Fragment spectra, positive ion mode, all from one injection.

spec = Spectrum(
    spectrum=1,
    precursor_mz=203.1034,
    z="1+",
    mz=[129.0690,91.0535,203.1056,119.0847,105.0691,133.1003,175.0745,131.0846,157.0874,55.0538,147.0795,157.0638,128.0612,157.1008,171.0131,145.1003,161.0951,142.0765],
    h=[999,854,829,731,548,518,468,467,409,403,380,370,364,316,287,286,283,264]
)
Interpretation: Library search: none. Tentative formulas, best first: C11H16NaO2+, score 0.12. Small ions: 133.1003 C10H13+, 131.0846 C10H11+, 129.0690 C10H9+, 119.0847 C9H11+, 105.0691 C8H9+, 91.0535 C7H7+, 55.0538 C4H7+. Possible markers: 91.0535 (benzyl or tropylium). It comes off at 12.5 min.

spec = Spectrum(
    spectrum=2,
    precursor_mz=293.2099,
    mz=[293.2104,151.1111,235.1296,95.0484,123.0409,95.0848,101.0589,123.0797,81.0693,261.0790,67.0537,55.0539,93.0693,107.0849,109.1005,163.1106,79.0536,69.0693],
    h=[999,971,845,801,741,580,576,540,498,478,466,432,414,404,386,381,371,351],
    ann=["precursor","C10H15O+","","C6H7O+","","C7H11+","C5H9O2+","C8H11O+","C6H9+","","C5H7+","C4H7+","C7H9+","C8H11+","C8H13+","C11H15O+","C6H7+","C5H9+"]
)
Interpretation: C18H29O3+; most likely C18H28O3 as [M+H]+. No structure assigned. It comes off at 12.5 min.

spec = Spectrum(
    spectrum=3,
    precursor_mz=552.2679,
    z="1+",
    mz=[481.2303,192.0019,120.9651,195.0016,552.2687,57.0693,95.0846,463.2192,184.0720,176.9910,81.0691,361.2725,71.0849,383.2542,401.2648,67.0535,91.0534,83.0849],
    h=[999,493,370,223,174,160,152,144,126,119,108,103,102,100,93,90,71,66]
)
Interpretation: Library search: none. Tentative formulas, best first: C27H44ClNNaO7+, score 0.14. Small ions: 95.0846 C7H11+, 91.0534 C7H7+, 83.0849 C6H11+, 81.0691 C6H9+, 71.0849 C5H11+, 67.0535 C5H7+, 57.0693 C4H9+. It comes off at 12.5 min.

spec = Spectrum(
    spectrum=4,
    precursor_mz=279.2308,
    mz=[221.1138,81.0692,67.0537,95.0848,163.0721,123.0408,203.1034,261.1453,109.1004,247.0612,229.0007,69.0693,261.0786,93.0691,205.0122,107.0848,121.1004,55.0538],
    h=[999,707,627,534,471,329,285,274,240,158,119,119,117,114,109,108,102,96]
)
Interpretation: Ion formula C18H31O2+; adduct and structure open. It comes off at 12.5 min.

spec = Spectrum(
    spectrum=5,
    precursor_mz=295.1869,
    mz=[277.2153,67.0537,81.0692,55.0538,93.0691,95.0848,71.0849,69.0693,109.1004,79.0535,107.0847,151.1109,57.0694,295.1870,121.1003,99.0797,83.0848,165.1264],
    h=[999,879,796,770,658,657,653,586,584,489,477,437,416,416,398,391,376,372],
    ann=["","C5H7+","C6H9+","C4H7+","C7H9+","C7H11+","C5H11+","C5H9+","C8H13+","C6H7+","C8H11+","C10H15O+","C4H9+","precursor","C9H13+","C6H11O+","C6H11+","C11H17O+"]
)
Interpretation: Ion formula C15H28NaO4+; adduct and structure open. This ion alone may not settle the call. It comes off at 12.5 min.

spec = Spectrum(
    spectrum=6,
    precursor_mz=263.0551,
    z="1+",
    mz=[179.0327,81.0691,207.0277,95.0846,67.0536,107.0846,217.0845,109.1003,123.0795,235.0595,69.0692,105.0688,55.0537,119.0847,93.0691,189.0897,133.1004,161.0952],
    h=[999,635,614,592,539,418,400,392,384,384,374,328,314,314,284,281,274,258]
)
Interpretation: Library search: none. Formula: undetermined. Precursor loses CO to 235.0595. Small ions: 123.0795 C8H11O+, 119.0847 C9H11+, 107.0846 C8H11+, 105.0688 C8H9+, 93.0691 C7H9+, 67.0536 C5H7+, 55.0537 C4H7+. It comes off at 12.5 min.

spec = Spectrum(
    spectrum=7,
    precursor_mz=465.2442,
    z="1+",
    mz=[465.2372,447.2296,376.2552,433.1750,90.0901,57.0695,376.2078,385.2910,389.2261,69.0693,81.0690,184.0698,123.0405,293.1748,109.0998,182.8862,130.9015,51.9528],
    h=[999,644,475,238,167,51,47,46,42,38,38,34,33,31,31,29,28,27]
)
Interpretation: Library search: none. Formula: undetermined. Small ions: 90.0901 C4H12NO+, 81.0690 C6H9+, 69.0693 C5H9+, 57.0695 C4H9+. It comes off at 12.6 min.

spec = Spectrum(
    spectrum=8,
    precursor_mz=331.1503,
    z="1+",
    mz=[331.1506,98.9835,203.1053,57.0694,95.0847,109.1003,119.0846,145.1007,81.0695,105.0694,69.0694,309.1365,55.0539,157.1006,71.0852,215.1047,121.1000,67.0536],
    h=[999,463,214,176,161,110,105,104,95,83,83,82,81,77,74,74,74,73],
    ann=["precursor","","C13H15O2+","C4H9+","C7H11+","C8H13+","C9H11+","C11H13+","C6H9+","C8H9+","C5H9+","","C4H7+","C12H13+","C5H11+","C14H15O2+","C9H13+","C5H7+"]
)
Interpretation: Best ion formula, uncertain: C17H24NaO5+. It comes off at 12.6 min.

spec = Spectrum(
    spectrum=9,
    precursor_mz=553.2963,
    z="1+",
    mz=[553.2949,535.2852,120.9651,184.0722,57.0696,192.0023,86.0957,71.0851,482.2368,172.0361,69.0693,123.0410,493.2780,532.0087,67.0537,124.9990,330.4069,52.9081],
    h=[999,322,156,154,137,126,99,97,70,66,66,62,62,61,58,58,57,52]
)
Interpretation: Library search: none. Formula: undetermined. Small ions: 86.0957 C5H12N+, 71.0851 C5H11+, 69.0693 C5H9+, 67.0537 C5H7+, 57.0696 C4H9+. It comes off at 12.6 min.

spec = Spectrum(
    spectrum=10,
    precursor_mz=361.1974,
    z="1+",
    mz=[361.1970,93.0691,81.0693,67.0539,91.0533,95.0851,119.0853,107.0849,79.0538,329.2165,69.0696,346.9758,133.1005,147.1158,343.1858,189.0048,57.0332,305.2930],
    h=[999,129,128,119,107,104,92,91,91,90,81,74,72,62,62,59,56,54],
    ann=["precursor","C7H9+","C6H9+","C5H7+","C7H7+","C7H11+","C9H11+","C8H11+","C6H7+","","C5H9+","","C10H13+","C11H15+","C19H28NaO4+ (loss of H2O)","","C3H5O+",""]
)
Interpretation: Best ion formula, uncertain: C19H30NaO5+. It comes off at 12.6 min.

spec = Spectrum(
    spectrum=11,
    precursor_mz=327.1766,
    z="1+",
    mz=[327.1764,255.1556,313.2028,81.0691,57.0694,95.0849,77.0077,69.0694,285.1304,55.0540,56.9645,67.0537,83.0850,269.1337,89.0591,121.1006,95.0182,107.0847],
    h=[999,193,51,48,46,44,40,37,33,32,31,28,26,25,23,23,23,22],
    ann=["precursor","C12H24NaO4+ (loss of C3H4O2)","","C6H9+","C4H9+","C7H11+","","C5H9+","","C4H7+","","C5H7+","C6H11+","C12H22NaO5+ (loss of C3H6O)","C4H9O2+","C9H13+","","C8H11+"]
)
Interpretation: Best ion formula, uncertain: C15H28NaO6+. This ion alone may not settle the call. It comes off at 12.6 min.

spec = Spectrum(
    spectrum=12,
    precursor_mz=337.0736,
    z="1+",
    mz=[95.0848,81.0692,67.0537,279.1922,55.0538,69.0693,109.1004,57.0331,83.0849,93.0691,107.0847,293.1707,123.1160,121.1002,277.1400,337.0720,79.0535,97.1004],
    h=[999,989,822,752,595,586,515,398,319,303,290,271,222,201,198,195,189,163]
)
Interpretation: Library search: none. Tentative formulas, best first: C10H18NaO11+, score 0.11. Small ions: 123.1160 C9H15+, 121.1002 C9H13+, 109.1004 C8H13+, 107.0847 C8H11+, 97.1004 C7H13+, 95.0848 C7H11+, 93.0691 C7H9+, 83.0849 C6H11+, 81.0692 C6H9+, 79.0535 C6H7+, 69.0693 C5H9+, 67.0537 C5H7+, 57.0331 C3H5O+, 55.0538 C4H7+. It comes off at 12.6 min.

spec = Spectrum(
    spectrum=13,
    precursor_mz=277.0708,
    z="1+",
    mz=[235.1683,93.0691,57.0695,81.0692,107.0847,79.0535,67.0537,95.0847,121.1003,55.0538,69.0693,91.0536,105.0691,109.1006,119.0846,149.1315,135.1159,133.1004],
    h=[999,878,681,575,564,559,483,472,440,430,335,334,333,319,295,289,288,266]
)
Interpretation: Best ion formula, uncertain: C14H13O6+. This spectrum alone may not be enough to confirm it. It comes off at 12.7 min.

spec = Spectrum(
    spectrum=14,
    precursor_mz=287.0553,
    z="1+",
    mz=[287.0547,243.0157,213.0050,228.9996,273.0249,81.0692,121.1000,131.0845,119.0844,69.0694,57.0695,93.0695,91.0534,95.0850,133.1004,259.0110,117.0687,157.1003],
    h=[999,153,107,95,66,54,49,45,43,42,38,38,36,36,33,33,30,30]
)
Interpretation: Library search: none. Formula: undetermined. Small ions: 131.0845 C10H11+, 121.1000 C9H13+, 119.0844 C9H11+, 117.0687 C9H9+, 91.0534 C7H7+, 81.0692 C6H9+, 69.0694 C5H9+, 57.0695 C4H9+. Possible markers: 91.0534 (benzyl or tropylium). It comes off at 12.7 min.

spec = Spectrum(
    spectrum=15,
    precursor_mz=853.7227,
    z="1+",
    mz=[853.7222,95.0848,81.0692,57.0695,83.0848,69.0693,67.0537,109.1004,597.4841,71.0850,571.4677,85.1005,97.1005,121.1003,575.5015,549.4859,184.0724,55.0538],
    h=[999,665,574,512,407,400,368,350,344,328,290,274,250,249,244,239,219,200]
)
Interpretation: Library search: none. Formula: undetermined. Small ions: 121.1003 C9H13+, 109.1004 C8H13+, 97.1005 C7H13+, 95.0848 C7H11+, 85.1005 C6H13+, 83.0848 C6H11+, 81.0692 C6H9+, 71.0850 C5H11+, 69.0693 C5H9+, 67.0537 C5H7+, 57.0695 C4H9+, 55.0538 C4H7+. It comes off at 12.7 min.

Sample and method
MS platform: Orbitrap Fusion Lumos
Sample: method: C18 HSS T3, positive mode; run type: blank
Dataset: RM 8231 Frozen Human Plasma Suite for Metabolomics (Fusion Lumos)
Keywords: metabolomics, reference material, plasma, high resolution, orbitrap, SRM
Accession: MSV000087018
